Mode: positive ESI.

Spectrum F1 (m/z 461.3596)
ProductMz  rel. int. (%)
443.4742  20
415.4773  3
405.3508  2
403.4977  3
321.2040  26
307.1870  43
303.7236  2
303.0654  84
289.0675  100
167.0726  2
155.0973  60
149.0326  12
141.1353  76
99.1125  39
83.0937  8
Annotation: The ion is C29H49O4+. This scan alone may not settle the call. Much of the strong signal is not assigned to this ion. RT 3171 s.

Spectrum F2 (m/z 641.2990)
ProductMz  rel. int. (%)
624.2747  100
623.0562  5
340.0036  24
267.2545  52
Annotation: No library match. Ranked ion formulas (unconfirmed): C29H45N4O12+ (score 0.29, explains 76%); C32H46N2NaO10+ (score 0.09, explains 76%). Neutral losses: NH3 to 624.2747. RT 3175 s.

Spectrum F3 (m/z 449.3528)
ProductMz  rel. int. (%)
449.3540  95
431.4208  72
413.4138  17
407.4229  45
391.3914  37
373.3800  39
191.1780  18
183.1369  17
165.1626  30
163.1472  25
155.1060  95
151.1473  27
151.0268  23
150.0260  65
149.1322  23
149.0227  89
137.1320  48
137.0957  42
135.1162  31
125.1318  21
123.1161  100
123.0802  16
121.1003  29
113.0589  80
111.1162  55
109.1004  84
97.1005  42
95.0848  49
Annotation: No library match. No confident formula. By mass alone: 155.1060 C9H15O2+, 137.1320 C10H17+, 137.0957 C9H13O+, 123.1161 C9H15+, 111.1162 C8H15+, 109.1004 C8H13+, 97.1005 C7H13+, 95.0848 C7H11+. RT 3119 s.

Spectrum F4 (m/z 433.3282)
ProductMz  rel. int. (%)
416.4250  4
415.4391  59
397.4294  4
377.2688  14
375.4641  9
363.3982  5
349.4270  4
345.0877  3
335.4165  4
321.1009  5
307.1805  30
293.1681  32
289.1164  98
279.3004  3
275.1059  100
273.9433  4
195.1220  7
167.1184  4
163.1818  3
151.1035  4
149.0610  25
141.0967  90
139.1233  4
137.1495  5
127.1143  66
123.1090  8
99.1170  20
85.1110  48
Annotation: Tentative composition C27H45O4+. Much of the strong signal is not assigned to this ion. RT 3119 s.

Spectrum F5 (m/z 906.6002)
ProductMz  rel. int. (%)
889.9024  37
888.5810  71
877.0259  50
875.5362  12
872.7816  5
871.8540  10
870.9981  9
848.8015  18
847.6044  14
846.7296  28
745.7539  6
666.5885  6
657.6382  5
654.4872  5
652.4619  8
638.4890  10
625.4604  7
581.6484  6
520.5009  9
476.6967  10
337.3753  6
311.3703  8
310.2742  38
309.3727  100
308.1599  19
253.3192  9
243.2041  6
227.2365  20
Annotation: Tentative composition C47H89NO13P+. This scan alone may not settle the call. Much of the strong signal is not assigned to this ion. RT 3182 s.

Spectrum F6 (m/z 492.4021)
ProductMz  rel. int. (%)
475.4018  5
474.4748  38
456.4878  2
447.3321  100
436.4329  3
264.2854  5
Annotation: Tentative composition C30H54NO4+. This scan alone may not settle the call. RT 3122 s.

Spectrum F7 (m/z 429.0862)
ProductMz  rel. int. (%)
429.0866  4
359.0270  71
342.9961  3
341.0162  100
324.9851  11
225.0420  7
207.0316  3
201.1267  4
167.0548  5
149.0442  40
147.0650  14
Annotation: Likely siloxane background ion. (p = 0.95). RT 3095 s.

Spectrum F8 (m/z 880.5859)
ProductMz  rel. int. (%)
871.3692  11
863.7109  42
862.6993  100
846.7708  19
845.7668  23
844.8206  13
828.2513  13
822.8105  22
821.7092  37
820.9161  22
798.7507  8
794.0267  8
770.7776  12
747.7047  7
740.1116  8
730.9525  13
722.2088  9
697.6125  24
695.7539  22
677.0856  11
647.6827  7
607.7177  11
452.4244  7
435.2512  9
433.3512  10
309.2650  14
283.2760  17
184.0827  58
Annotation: Tentative composition C45H87NO13P+. Much of the strong signal is not assigned to this ion. RT 3059 s.

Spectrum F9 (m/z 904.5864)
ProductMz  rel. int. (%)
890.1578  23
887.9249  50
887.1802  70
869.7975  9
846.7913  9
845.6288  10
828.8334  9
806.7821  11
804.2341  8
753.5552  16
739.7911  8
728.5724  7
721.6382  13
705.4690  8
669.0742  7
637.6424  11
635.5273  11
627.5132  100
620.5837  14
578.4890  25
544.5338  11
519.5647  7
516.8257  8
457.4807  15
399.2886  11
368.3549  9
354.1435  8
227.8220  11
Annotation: Main product ions: 627.5132 C44H67O2+, 578.4890 C32H69NO5P+, 399.2886 C26H39O3+. Tentative composition C47H87NO13P+. RT 3095 s.

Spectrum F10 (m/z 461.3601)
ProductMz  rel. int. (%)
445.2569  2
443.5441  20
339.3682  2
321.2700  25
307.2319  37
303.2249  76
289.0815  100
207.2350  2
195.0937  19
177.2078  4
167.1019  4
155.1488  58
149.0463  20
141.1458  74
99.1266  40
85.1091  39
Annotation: Tentative composition C29H49O4+. This scan alone may not settle the call. Much of the strong signal is not assigned to this ion. RT 3111 s.

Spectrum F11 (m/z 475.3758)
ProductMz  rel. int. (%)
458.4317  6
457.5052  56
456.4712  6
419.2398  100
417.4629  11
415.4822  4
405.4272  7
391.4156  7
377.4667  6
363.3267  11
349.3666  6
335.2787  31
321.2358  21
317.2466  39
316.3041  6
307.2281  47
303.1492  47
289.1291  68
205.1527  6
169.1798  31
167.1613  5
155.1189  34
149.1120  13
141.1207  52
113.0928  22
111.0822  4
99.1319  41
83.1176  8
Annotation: Tentative composition C30H51O4+. This scan alone may not settle the call. Much of the strong signal is not assigned to this ion. RT 3115 s.

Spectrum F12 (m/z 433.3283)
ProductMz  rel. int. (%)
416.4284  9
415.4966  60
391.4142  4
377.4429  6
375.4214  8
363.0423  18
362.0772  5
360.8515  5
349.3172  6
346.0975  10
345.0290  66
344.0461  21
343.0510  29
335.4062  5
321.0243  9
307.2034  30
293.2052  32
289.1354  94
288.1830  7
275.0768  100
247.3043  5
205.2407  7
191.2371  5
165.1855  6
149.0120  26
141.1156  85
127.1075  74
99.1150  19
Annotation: Tentative composition C27H45O4+. Much of the strong signal is not assigned to this ion. RT 3060 s.

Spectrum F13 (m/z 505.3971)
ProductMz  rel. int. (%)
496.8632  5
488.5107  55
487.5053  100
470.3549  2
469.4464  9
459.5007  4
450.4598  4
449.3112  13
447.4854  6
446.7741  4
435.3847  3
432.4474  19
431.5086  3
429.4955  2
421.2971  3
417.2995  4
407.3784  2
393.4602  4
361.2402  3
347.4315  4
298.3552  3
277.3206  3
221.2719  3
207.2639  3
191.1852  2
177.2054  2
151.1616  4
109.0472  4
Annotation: Tentative composition C30H53N2O4+. This scan alone may not settle the call. RT 3126 s.

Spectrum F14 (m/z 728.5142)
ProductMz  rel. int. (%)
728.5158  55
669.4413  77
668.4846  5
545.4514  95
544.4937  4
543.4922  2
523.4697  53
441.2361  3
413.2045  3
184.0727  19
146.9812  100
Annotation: Fragment formulas: 669.4413 C35H67NaO8P+, 545.4514 C33H62NaO4+, 146.9812 C2H5NaO4P+. Likely formula C38H76NO8P ([M+Na]+, ion C38H76NNaO8P+). Class: Glycerophospholipids. (p = 0.90). RT 3082 s.

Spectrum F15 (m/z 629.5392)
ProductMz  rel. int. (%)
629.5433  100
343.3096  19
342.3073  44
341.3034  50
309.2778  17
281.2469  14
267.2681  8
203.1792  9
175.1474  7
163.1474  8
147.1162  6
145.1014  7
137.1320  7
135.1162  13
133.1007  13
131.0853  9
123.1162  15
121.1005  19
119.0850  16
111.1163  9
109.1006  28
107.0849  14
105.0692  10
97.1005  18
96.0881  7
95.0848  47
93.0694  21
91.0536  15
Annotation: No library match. No confident formula. By mass alone: 123.1162 C9H15+, 121.1005 C9H13+, 119.0850 C9H11+, 109.1006 C8H13+, 97.1005 C7H13+, 95.0848 C7H11+, 93.0694 C7H9+, 91.0536 C7H7+. RT 3100 s.

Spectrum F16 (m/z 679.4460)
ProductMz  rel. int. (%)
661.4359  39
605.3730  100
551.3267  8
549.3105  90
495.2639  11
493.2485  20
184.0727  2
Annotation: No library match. Ranked ion formulas (unconfirmed): C35H64N2NaO9+ (score 0.08, explains 98%). Neutral losses: H2O to 661.4359. RT 3062 s.

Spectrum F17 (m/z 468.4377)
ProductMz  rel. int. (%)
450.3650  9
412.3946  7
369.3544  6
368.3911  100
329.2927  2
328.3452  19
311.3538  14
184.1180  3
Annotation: The ion is C29H58NO3+. This scan alone may not settle the call. RT 3114 s.

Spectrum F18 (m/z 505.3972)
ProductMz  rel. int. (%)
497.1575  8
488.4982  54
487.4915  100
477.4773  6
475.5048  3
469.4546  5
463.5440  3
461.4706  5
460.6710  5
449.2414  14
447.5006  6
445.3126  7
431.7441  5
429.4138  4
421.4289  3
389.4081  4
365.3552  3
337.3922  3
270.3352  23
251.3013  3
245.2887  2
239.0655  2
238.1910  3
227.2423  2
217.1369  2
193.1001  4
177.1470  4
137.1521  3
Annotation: Tentative composition C30H53N2O4+. This scan alone may not settle the call. Much of the strong signal is not assigned to this ion. RT 3062 s.

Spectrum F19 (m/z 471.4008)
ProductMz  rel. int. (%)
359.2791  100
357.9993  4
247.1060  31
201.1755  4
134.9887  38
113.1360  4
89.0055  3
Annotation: Tentative composition C28H55O5+. This scan alone may not settle the call. RT 3208 s.

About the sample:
Organism: Homo sapiens
MS platform: LTQ Orbitrap Velos
Study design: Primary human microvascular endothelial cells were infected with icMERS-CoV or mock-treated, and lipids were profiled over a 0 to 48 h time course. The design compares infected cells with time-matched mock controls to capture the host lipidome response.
Run details: extract: MPLEx chloroform phase (lipids); material: primary human microvascular endothelial cells; time: 12 h; treatment: mock infection; method: lipidomics, positive mode, HSS T3 column, LTQ Orbitrap Velos
Data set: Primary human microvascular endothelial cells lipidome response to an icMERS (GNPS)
